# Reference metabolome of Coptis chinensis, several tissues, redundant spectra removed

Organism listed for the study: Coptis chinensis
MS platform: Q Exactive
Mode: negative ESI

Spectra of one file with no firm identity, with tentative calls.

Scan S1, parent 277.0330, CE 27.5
78.959:23 O3P- (loss of C6H14O7)
96.970:100 H2O4P- (loss of C6H12O6)
Annotation: The ion is C6H14O10P-. Class: Organic phosphoric acids and derivatives. Estimated probability 0.96.
Structure candidates, most likely first: 30% Xylitol 5-phosphate, O=P(O)(O)OCC(O)C(O)C(O)CO as [M+HCOO]- | 11% O=P(O)(O)OC(O)C(O)C(O)C(O)C(O)CO as [M-H]- | 59% none of these

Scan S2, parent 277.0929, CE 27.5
59.014:52 C2H3O2-
71.014:26 C3H3O2-
78.959:25
85.029:6 C4H5O2- (loss of C7H12O6)
89.024:38 C3H5O3- (loss of C8H12O5)
96.970:100
97.029:8 C5H5O2- (loss of C6H12O6)
101.025:20 C4H5O3- (loss of C7H12O5)
103.040:2
113.024:13 C5H5O3- (loss of C6H12O5)
119.035:13 C4H7O4- (loss of C7H10O4)
277.093:16 C11H17O8- (precursor)
Annotation: C11H17O8-; most likely C11H18O8 as [M-H]-. No structure assigned. Estimated probability 0.91.

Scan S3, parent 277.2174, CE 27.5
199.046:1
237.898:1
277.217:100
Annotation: Ion formula probably C18H29O2-.

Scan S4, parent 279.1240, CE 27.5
57.034:10 C3H5O-
97.029:6 C5H5O2- (loss of C10H14O3)
109.041:29
109.066:7 C7H9O- (loss of C8H10O4)
122.037:9
124.053:12 C7H8O2-•
137.061:9 C8H9O2- (loss of C7H10O3)
139.077:99 C8H11O2- (loss of C7H8O3)
168.079:27 C9H12O3-•
187.113:24 C13H15O- (loss of C2H4O4)
190.100:5
193.062:100
205.123:38 C13H17O2- (loss of C2H2O3)
279.124:16 C15H19O5- (precursor)
Annotation: C15H19O5-; most likely C15H20O5 as [M-H]-. No structure assigned. Estimated probability 0.95.
Structure candidates for C15H20O5 [M-H]-, most likely first: 27% Phaseic acid, CC(C=CC1(O)C2(C)COC1(C)CC(=O)C2)=CC(=O)O | 4% CC(C=CC12OCC1(O)CC(=O)CC2(C)C)=CC(=O)O | 69% none of these

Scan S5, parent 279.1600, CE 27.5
59.014:1
67.979:1
89.024:1
96.960:17
108.022:1
122.037:2
150.069:2
217.159:2
235.170:16 C15H23O2- (loss of CO2)
261.150:44 C16H21O3- (loss of H2O)
267.280:1
279.161:100 C16H23O4- (precursor)
Annotation: [M-H]- of C16H24O4; best candidate, uncertain: 10-(2,5-dihydroxyphenyl)decanoic acid, O=C(O)CCCCCCCCCc1cc(O)ccc1O. Estimated probability 0.52.
Structure candidates for C16H24O4 [M-H]-, most likely first: 52% 10-(2,5-dihydroxyphenyl)decanoic acid, O=C(O)CCCCCCCCCc1cc(O)ccc1O | 3% O=C(O)CCCCCCCCCc1ccc(O)c(O)c1 (in silico) | 45% none of these

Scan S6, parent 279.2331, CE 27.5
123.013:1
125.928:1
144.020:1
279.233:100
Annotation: Ion formula probably C18H31O2-.

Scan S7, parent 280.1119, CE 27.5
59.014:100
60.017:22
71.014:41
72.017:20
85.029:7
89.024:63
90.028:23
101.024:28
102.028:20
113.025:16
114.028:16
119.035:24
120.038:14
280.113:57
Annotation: Small ions: 85.029 C4H5O2-, 71.014 C3H3O2-, 59.014 C2H3O2-.

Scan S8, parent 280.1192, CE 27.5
59.014:3
74.025:3
85.030:6 C4H5O2- (loss of C10H13NO3)
87.045:23 C4H7O2- (loss of C10H11NO3)
94.030:11 C5H4NO- (loss of C9H14O4)
108.046:70 C6H6NO- (loss of C8H12O4)
134.061:16 C8H8NO- (loss of C6H10O4)
164.072:5 C9H10NO2- (loss of C5H8O3)
176.072:6 C10H10NO2- (loss of C4H8O3)
194.082:100 C10H12NO3- (loss of C4H6O2)
280.119:69 C14H18NO5- (precursor)
Annotation: Likely Sanfetrinem, COC1CCCC2C1=C(C(=O)O)N1C(=O)C(C(C)O)C21 (C14H19NO5, [M-H]-). Class: Lactams. Estimated probability 0.71.
Structure candidates for C14H19NO5 [M-H]-, most likely first: 71% Sanfetrinem, COC1CCCC2C1=C(C(=O)O)N1C(=O)C(C(C)O)C21 | 4% C=CCOC(=O)C1=C(CO)C(C)C2C(C(C)O)C(=O)N12 | 25% none of these

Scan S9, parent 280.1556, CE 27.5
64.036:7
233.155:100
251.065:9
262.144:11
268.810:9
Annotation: The ion is C15H22NO4-.

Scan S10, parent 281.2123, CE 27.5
59.014:2 C2H3O2-
111.082:2
127.113:2
157.087:29 C8H13O3- (loss of C9H16)
171.103:5 C9H15O3- (loss of C8H14)
238.023:1
245.192:1
263.202:50 C17H27O2- (loss of H2O)
281.213:100 C17H29O3- (precursor)
Annotation: Tentatively the lipid FA 17:2;O (C17H30O3, [M-H]-). Estimated probability 0.63.

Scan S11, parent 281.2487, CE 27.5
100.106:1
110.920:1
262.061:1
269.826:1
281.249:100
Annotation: C18H33O2-; most likely C18H34O2 as [M-H]-. No structure assigned.

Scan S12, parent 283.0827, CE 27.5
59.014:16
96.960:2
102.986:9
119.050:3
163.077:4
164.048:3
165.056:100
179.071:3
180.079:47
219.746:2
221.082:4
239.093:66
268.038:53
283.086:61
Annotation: Precursor loses CO2 to 239.093. Small ions: 59.014 C2H3O2-.

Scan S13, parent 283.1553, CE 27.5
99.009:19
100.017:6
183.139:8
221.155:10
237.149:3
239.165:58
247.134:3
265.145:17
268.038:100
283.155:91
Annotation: The ion is C15H23O5-.

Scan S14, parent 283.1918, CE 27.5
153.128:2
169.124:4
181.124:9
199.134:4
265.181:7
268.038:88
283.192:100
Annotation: Ion formula probably C16H27O4-.

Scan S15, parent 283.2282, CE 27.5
59.014:2 C2H3O2-
60.018:1
99.082:5 C6H11O- (loss of C11H20O2)
129.056:2 C6H9O3- (loss of C11H22)
143.072:8 C7H11O3- (loss of C10H20)
181.160:1 C12H21O- (loss of C5H10O2)
229.998:1
237.222:2 C16H29O- (loss of CH2O2)
265.218:12 C17H29O2- (loss of H2O)
268.038:18
283.228:100 C17H31O3- (precursor)
Annotation: The ion is C17H31O3-. Estimated probability 0.92.
